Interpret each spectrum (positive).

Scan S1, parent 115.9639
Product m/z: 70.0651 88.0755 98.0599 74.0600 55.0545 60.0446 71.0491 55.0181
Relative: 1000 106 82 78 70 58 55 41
Not annotated. Elutes at 0.1 min.

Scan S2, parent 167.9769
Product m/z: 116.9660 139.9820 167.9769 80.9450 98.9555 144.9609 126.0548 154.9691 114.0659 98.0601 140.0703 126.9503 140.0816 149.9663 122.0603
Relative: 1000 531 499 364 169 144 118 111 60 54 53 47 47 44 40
Losses from the precursor: CO to 139.9820. Elutes at 0.3 min.

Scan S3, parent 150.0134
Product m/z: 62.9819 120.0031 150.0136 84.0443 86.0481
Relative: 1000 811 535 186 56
Losses from the precursor: CH2O to 120.0031. Elutes at 0.5 min.

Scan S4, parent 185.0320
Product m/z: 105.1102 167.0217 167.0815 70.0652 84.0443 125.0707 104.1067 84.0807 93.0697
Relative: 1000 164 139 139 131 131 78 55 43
The ion is C5H10KN2O3+. Another ion of the same compound would help confirm this. Elutes at 0.5 min.

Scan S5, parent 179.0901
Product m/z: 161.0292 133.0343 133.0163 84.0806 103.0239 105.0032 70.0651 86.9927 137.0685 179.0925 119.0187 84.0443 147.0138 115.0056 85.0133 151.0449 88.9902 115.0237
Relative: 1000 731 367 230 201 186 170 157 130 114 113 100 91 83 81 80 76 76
Best ion formula, uncertain: C6H12N4NaO+. Another ion of the same compound would help confirm this. Some main peaks are unassigned, so the spectrum may be mixed. Elutes at 0.6 min.

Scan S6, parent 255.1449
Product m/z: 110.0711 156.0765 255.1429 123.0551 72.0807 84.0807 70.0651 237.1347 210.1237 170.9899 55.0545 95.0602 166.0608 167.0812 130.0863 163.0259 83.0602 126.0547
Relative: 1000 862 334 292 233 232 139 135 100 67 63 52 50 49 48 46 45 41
Likely valylhistidine, CC(C)C(N)C(=O)NC(Cc1cnc[nH]1)C(=O)O or a close isomer (C11H18N4O3, [M+H]+). (p = 0.70). Elutes at 0.6 min.
Ranked candidates for C11H18N4O3 [M+H]+: valylhistidine, CC(C)C(N)C(=O)NC(Cc1cnc[nH]1)C(=O)O, p=0.70; something else, p=0.30
Peaks: m/z 55.0545 C4H7+; m/z 70.0651 C4H8N+ (loss of C7H11N3O3); m/z 72.0807 C4H10N+ (loss of C7H9N3O3); m/z 83.0602 C4H7N2+ (loss of C7H12N2O3); m/z 84.0807 C5H10N+ (loss of C6H9N3O3); m/z 95.0602 C5H7N2+ (loss of C6H12N2O3); m/z 110.0711 C5H8N3+ (loss of C6H11NO3); m/z 123.0551 C6H7N2O+ (loss of C5H12N2O2); m/z 126.0547 C6H8NO2+ (loss of C5H11N3O); m/z 130.0863 C6H12NO2+ (loss of C5H7N3O); m/z 156.0765 C6H10N3O2+ (loss of C5H9NO); m/z 166.0608 C7H8N3O2+ (loss of C4H11NO); m/z 167.0812 C8H11N2O2+ (loss of C3H8N2O); m/z 210.1237 C10H16N3O2+ (loss of CH3NO); m/z 237.1347 C11H17N4O2+ (loss of H2O); m/z 255.1429 C11H19N4O3+ precursor

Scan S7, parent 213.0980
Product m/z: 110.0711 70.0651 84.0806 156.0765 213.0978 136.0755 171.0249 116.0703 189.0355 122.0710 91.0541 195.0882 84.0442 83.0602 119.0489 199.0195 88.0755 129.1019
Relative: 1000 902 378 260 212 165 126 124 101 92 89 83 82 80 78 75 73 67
Best ion formula, uncertain: C8H13N4O3+. The call may need more than this one scan. (p = 0.75). Elutes at 0.6 min.
Ranked candidates for C8H12N4O3 [M+H]+: Gly-his, NCC(=O)NC(Cc1cnc[nH]1)C(=O)O, p=0.47; something else, p=0.53
Peaks: m/z 70.0651 C4H8N+ (loss of C4H5N3O3); m/z 83.0602 C4H7N2+ (loss of C4H6N2O3); m/z 84.0442 C4H6NO+ (loss of C4H7N3O2); m/z 84.0806 C5H10N+ (loss of C3H3N3O3); m/z 88.0755 C4H10NO+ (loss of C4H3N3O2); m/z 110.0711 C5H8N3+ (loss of C3H5NO3); m/z 116.0703 C5H10NO2+ (loss of C3H3N3O); m/z 122.0710 C6H8N3+ (loss of C2H5NO3); m/z 129.1019 C6H13N2O+ (loss of C2N2O2); m/z 156.0765 C6H10N3O2+ (loss of C2H3NO); m/z 195.0882 C8H11N4O2+ (loss of H2O); m/z 213.0978 C8H13N4O3+ precursor

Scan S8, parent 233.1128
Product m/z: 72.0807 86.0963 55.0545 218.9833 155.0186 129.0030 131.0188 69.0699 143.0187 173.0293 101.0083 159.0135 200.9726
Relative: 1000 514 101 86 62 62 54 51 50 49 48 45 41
Likely formula C9H16N2O5 ([M+H]+, ion C9H17N2O5+). The call may need more than this one scan. (p = 0.70). Elutes at 0.7 min.
Ranked candidates for C9H16N2O5 [M+H]+: H-val-asp-oh, CC(C)C(N)C(=O)NC(CC(=O)O)C(=O)O, p=0.33; something else, p=0.67
Peaks: m/z 55.0545 C4H7+ (loss of C5H10N2O5); m/z 69.0699 C5H9+ (loss of C4H8N2O5); m/z 72.0807 C4H10N+ (loss of C5H7NO5); m/z 86.0963 C5H12N+ (loss of C4H5NO5)

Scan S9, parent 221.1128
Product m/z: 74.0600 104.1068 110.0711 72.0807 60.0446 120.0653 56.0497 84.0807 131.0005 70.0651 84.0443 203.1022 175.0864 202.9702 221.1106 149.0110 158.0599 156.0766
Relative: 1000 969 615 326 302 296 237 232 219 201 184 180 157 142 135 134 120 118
Likely formula C8H16N2O5 ([M+H]+, ion C8H17N2O5+). (p = 0.78). Elutes at 0.7 min.
Ranked candidates for C8H16N2O5 [M+H]+: threonyl-threonine, CC(O)C(N)C(=O)NC(C(=O)O)C(C)O, p=0.20; CC(O)C(N)C(=O)NC(CCO)C(=O)O (in silico), p=0.05; something else, p=0.75
Peaks: m/z 56.0497 C3H6N+ (loss of C5H11NO5); m/z 60.0446 C2H6NO+ (loss of C6H11NO4); m/z 70.0651 C4H8N+ (loss of C4H9NO5); m/z 72.0807 C4H10N+ (loss of C4H7NO5); m/z 74.0600 C3H8NO+ (loss of C5H9NO4); m/z 84.0443 C4H6NO+ (loss of C4H11NO4); m/z 84.0807 C5H10N+ (loss of C3H7NO5); m/z 104.1068 C5H14NO+ (loss of C3H3NO4); m/z 120.0653 C4H10NO3+ (loss of C4H7NO2); m/z 203.1022 C8H15N2O4+ (loss of H2O); m/z 221.1106 C8H17N2O5+ precursor

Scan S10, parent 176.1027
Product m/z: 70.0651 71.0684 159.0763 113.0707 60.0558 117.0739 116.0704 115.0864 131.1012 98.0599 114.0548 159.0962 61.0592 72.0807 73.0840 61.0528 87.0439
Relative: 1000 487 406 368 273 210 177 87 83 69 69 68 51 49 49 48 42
[M+H]+ of C6H13N3O3, probably Citrulline, NC(=O)NCCCC(N)C(=O)O. Class: Carboxylic acids and derivatives. (p = 0.80). Elutes at 0.7 min.
Ranked candidates for C6H13N3O3 [M+H]+: Citrulline, NC(=O)NCCCC(N)C(=O)O, p=0.80; something else, p=0.20
Peaks: m/z 70.0651 C4H8N+ (loss of C2H6N2O3); m/z 72.0807 C4H10N+ (loss of C2H4N2O3); m/z 87.0439 C4H7O2+ (loss of C2H7N3O); m/z 98.0599 C5H8NO+ (loss of CH6N2O2); m/z 113.0707 C5H9N2O+ (loss of CH5NO2); m/z 114.0548 C5H8NO2+ (loss of CH6N2O); m/z 115.0864 C5H11N2O+ (loss of CH3NO2); m/z 116.0704 C5H10NO2+ from *CCCC(N)C(=O)O; m/z 159.0763 C6H11N2O3+ (loss of NH3)

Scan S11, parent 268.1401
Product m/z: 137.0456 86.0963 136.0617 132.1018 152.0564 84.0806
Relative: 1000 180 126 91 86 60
Likely formula C11H17N5O3 ([M+H]+, ion C11H18N5O3+). Class: Carboxylic acids and derivatives. (p = 0.88). Elutes at 0.8 min.
Peaks: m/z 84.0806 C5H10N+ (loss of C6H8N4O3); m/z 86.0963 C5H12N+ (loss of C6H6N4O3); m/z 132.1018 C6H14NO2+ (loss of C5H4N4O); m/z 136.0617 C5H6N5+ (loss of C6H12O3); m/z 137.0456 C5H5N4O+ (loss of C6H13NO2); m/z 152.0564 C5H6N5O+ (loss of C6H12O2)

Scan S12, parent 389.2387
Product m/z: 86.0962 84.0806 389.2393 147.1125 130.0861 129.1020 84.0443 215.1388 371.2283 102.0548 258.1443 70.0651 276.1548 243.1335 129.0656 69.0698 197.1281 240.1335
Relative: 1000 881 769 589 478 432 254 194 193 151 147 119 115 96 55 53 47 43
[M+H]+ of C17H32N4O6; a weak lead is glutamylleucyllysine, CC(C)CC(NC(=O)C(N)CCC(=O)O)C(=O)NC(CCCCN)C(=O)O or something close to it. (p = 0.52). Elutes at 0.8 min.
Ranked candidates for C17H32N4O6 [M+H]+: glutamylleucyllysine, CC(C)CC(NC(=O)C(N)CCC(=O)O)C(=O)NC(CCCCN)C(=O)O, p=0.21; leucylglutamyllysine, CC(C)CC(N)C(=O)NC(CCC(=O)O)C(=O)NC(CCCCN)C(=O)O, p=0.09; glutamylisoleucyllysine, CCC(C)C(NC(=O)C(N)CCC(=O)O)C(=O)NC(CCCCN)C(=O)O, p=0.06; IEK, CCC(C)C(N)C(=O)NC(CCC(=O)O)C(=O)NC(CCCCN)C(=O)O, p=0.04; something else, p=0.60
Peaks: m/z 69.0698 C5H9+; m/z 70.0651 C4H8N+; m/z 84.0443 C4H6NO+; m/z 84.0806 C5H10N+; m/z 86.0962 C5H12N+; m/z 102.0548 C4H8NO2+; m/z 129.0656 C5H9N2O2+; m/z 129.1020 C6H13N2O+; m/z 130.0861 C6H12NO2+; m/z 147.1125 C6H15N2O2+; m/z 197.1281 C10H17N2O2+ (loss of C7H16N2O4); m/z 215.1388 C10H19N2O3+ (loss of C7H14N2O3); m/z 240.1335 C11H18N3O3+ (loss of C6H15NO3); m/z 243.1335 C11H19N2O4+ (loss of C6H14N2O2); m/z 258.1443 C11H20N3O4+ (loss of C6H13NO2); m/z 276.1548 C11H22N3O5+ (loss of C6H11NO); m/z 371.2283 C17H31N4O5+ (loss of H2O); m/z 389.2393 C17H33N4O6+ precursor

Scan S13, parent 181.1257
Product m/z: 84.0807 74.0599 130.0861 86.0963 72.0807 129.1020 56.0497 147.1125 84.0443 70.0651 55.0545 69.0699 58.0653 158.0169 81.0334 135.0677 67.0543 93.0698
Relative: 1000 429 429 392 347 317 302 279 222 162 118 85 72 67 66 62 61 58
Unknown. Elutes at 0.8 min.

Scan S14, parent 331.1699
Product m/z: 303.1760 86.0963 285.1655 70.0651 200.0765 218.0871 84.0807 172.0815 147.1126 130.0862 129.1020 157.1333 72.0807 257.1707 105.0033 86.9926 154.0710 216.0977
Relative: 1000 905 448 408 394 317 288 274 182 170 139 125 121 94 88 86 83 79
Losses from the precursor: CO to 303.1760, CH2O2 to 285.1655. Low-mass fragments fit 157.1333 C8H17N2O+, 147.1126 C6H15N2O2+, 130.0862 C6H12NO2+, 129.1020 C6H13N2O+, 86.0963 C5H12N+, 84.0807 C5H10N+, 72.0807 C4H10N+, 70.0651 C4H8N+. Possible markers: 86.0963 (leucine or isoleucine immonium), 84.0807 (lysine or pipecolate immonium), 70.0651 (proline immonium). Elutes at 0.8 min.

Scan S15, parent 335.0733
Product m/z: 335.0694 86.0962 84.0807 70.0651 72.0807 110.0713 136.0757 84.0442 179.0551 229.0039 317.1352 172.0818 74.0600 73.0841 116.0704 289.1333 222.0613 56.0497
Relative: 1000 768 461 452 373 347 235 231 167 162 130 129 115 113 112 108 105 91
Low-mass fragments fit 116.0704 C5H10NO2+, 110.0713 C5H8N3+, 86.0962 C5H12N+, 84.0807 C5H10N+, 84.0442 C4H6NO+, 74.0600 C3H8NO+, 72.0807 C4H10N+, 70.0651 C4H8N+, 56.0497 C3H6N+. Possible markers: 110.0713 (histidine immonium), 86.0962 (leucine or isoleucine immonium), 84.0807 (lysine or pipecolate immonium). Elutes at 0.8 min.

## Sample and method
Organism or sample type: Mus musculus
MS platform: Q Exactive
Treatment: uninfected control
Material: colon contents
Time: 89 days post infection
Method: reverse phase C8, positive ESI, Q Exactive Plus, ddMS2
Title: Mice GIMap Large-Intestine Positive
Accession: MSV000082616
